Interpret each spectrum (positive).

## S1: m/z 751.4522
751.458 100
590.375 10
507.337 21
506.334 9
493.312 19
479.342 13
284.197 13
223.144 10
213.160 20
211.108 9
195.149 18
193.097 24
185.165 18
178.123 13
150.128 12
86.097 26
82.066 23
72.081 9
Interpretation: Fragments with one fitting formula: 150.128 C10H16N+, 86.097 C5H12N+. Commonly read as 86.097 (leucine or isoleucine immonium), though other structures fit. RT 10.7 min.

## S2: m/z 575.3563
401.305 25 C26H41O3+
161.133 18 C12H17+
159.117 23 C12H15+
149.096 100 C10H13O+
147.117 20 C11H15+
135.117 19 C10H15+
133.101 18 C10H13+
125.096 31 C8H13O+
123.081 28 C8H11O+
121.101 37 C9H13+
119.086 25 C9H11+
111.081 22 C7H11O+
109.102 33 C8H13+
107.086 58 C8H11+
105.070 20 C8H9+
95.086 27 C7H11+
93.070 28 C7H9+
81.070 19 C6H9+
Interpretation: Tentative composition C33H51O8+. Another ion of the same compound would help confirm this. RT 10.7 min.

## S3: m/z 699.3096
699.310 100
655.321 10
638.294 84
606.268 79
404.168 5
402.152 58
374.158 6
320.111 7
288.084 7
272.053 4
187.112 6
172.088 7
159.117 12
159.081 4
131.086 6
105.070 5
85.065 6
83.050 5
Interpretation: Losses from the precursor: CO2 to 655.321. Fragments with one fitting formula: 159.117 C12H15+, 131.086 C10H11+, 105.070 C8H9+, 83.050 C5H7O+. RT 10.7 min.

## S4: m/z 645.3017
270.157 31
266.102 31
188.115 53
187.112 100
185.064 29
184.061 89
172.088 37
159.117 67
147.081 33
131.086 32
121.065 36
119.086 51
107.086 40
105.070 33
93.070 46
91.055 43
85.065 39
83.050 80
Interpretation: Fragments with one fitting formula: 159.117 C12H15+, 131.086 C10H11+, 121.065 C8H9O+, 119.086 C9H11+, 107.086 C8H11+, 105.070 C8H9+, 93.070 C7H9+, 91.055 C7H7+, 85.065 C5H9O+, 83.050 C5H7O+. Commonly read as 91.055 (benzyl or tropylium), though other structures fit. Candidate ion formulas, none certain: C33H45N2O11+ (score 0.32, explains 92%). RT 10.7 min.

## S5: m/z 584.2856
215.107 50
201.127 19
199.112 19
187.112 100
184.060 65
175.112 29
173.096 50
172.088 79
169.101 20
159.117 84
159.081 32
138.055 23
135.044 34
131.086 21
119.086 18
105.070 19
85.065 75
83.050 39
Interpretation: Candidate ion formulas, none certain: C32H42NO9+ (score 0.80, explains 100%). Assuming C32H42NO9+: assigned ions: 215.107 C14H15O2+, 201.127 C14H17O+, 199.112 C14H15O+, 187.112 C13H15O+, 184.060 C8H10NO4+, 175.112 C12H15O+, 173.096 C12H13O+, 169.101 C13H13+, 159.117 C12H15+, 159.081 C11H11O+, 138.055 C7H8NO2+, 135.044 C8H7O2+, 131.086 C10H11+, 119.086 C9H11+, 105.070 C8H9+, 85.065 C5H9O+, 83.050 C5H7O+. RT 10.7 min.

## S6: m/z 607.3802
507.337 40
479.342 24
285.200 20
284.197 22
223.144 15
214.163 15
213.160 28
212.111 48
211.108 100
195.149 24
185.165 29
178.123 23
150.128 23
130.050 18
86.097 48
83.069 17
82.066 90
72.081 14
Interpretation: Fragments with one fitting formula: 150.128 C10H16N+, 130.050 C5H8NO3+, 86.097 C5H12N+, 82.066 C5H8N+. Commonly read as 86.097 (leucine or isoleucine immonium), though other structures fit. RT 10.7 min.

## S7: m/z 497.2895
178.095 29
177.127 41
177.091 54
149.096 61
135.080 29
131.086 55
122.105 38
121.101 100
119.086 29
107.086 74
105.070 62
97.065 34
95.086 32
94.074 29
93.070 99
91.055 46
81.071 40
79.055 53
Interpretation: Fragments with one fitting formula: 149.096 C10H13O+, 135.080 C9H11O+, 131.086 C10H11+, 121.101 C9H13+, 119.086 C9H11+, 107.086 C8H11+, 105.070 C8H9+, 97.065 C6H9O+, 95.086 C7H11+, 93.070 C7H9+, 91.055 C7H7+. Commonly read as 91.055 (benzyl or tropylium), though other structures fit. RT 10.7 min.

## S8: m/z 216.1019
216.102 100 C13H14NO2+ precursor
201.078 15 C12H11NO2+•
198.091 7 C13H12NO+ (loss of H2O)
188.107 9 C12H14NO+ (loss of CO)
186.055 5 C11H8NO2+ (loss of C2H6)
174.055 11 C10H8NO2+ (loss of C3H6)
173.083 11 C11H11NO+•
171.080 26 C12H11O+ (loss of CH3NO)
170.096 5 C12H12N+ (loss of CH2O2)
161.096 9 C11H13O+ (loss of C2HNO)
161.047 7 C9H7NO2+•
160.112 13 C11H14N+ (loss of C2O2)
157.065 9 C11H9O+ (loss of C2H5NO)
156.057 14 C11H8O+•
145.089 14 C10H11N+•
143.085 9 C11H11+ (loss of C2H3NO2)
130.065 6 C9H8N+ (loss of C4H6O2)
128.062 8 C10H8+•
Interpretation: Ion C13H14NO2+, likely [M+H]+ of C13H13NO2; structure open. RT 10.7 min.

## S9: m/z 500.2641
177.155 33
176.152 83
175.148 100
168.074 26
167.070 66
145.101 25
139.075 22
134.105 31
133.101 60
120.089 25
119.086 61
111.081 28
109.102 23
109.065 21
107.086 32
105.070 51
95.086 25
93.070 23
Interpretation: Fragments with one fitting formula: 145.101 C11H13+, 133.101 C10H13+, 119.086 C9H11+, 111.081 C7H11O+, 109.102 C8H13+, 109.065 C7H9O+, 107.086 C8H11+, 105.070 C8H9+, 95.086 C7H11+, 93.070 C7H9+. RT 10.8 min.

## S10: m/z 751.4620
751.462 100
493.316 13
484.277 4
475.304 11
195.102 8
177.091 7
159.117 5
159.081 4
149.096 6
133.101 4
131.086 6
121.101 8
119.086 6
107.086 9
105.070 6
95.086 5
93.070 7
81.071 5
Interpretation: Fragments with one fitting formula: 159.117 C12H15+, 149.096 C10H13O+, 133.101 C10H13+, 131.086 C10H11+, 121.101 C9H13+, 119.086 C9H11+, 107.086 C8H11+, 105.070 C8H9+, 95.086 C7H11+, 93.070 C7H9+. RT 10.8 min.

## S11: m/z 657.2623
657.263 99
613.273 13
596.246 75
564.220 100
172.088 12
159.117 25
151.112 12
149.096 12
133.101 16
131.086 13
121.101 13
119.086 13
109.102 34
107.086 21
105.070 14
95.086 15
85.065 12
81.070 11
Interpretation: Losses from the precursor: CO2 to 613.273. Fragments with one fitting formula: 159.117 C12H15+, 151.112 C10H15O+, 149.096 C10H13O+, 133.101 C10H13+, 131.086 C10H11+, 121.101 C9H13+, 119.086 C9H11+, 109.102 C8H13+, 107.086 C8H11+, 105.070 C8H9+, 95.086 C7H11+, 85.065 C5H9O+, 81.070 C6H9+. Candidate ion formulas, none certain: C37H41N2O7S+ (score 0.14, explains 100%). RT 10.8 min.

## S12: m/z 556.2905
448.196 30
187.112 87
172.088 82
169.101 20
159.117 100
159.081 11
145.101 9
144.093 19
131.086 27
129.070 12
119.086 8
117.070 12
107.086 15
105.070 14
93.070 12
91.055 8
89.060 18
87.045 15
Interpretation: Candidate ion formulas, none certain: C31H42NO8+ (score 0.87, explains 97%). Assuming C31H42NO8+: assigned ions: 448.196 C23H30NO8+, 187.112 C13H15O+, 169.101 C13H13+, 159.117 C12H15+, 159.081 C11H11O+, 145.101 C11H13+, 131.086 C10H11+, 129.070 C10H9+, 119.086 C9H11+, 117.070 C9H9+, 107.086 C8H11+, 105.070 C8H9+, 93.070 C7H9+, 91.055 C7H7+, 87.045 C4H7O2+. RT 10.8 min.

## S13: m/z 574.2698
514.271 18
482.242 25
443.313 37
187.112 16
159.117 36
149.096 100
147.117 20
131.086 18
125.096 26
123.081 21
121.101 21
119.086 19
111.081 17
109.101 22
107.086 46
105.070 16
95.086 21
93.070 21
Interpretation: Fragments with one fitting formula: 159.117 C12H15+, 149.096 C10H13O+, 147.117 C11H15+, 131.086 C10H11+, 125.096 C8H13O+, 123.081 C8H11O+, 121.101 C9H13+, 119.086 C9H11+, 111.081 C7H11O+, 109.101 C8H13+, 107.086 C8H11+, 105.070 C8H9+, 95.086 C7H11+, 93.070 C7H9+. RT 10.8 min.

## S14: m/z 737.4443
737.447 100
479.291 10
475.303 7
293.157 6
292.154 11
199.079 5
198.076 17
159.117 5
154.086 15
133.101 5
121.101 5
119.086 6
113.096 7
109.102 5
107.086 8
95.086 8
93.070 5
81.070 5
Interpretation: Fragments with one fitting formula: 159.117 C12H15+, 154.086 C8H12NO2+, 133.101 C10H13+, 121.101 C9H13+, 119.086 C9H11+, 113.096 C7H13O+, 109.102 C8H13+, 107.086 C8H11+, 95.086 C7H11+, 93.070 C7H9+, 81.070 C6H9+. RT 10.8 min.

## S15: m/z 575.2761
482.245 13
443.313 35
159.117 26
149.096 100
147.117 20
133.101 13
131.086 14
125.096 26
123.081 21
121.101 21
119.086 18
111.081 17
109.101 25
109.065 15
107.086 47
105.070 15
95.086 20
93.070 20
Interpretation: Fragments with one fitting formula: 159.117 C12H15+, 149.096 C10H13O+, 147.117 C11H15+, 133.101 C10H13+, 131.086 C10H11+, 125.096 C8H13O+, 123.081 C8H11O+, 121.101 C9H13+, 119.086 C9H11+, 111.081 C7H11O+, 109.101 C8H13+, 109.065 C7H9O+, 107.086 C8H11+, 105.070 C8H9+, 95.086 C7H11+, 93.070 C7H9+. RT 10.8 min.

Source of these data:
Species: Streptomyces sp. 11-1-2
Mass spectrometer: Q Exactive
Material: agar culture ethyl acetate extract
Genotype: wild type
Time: 14 days
Strain: 11-1-2
Medium: yeast extract-malt extract-starch agar
Title: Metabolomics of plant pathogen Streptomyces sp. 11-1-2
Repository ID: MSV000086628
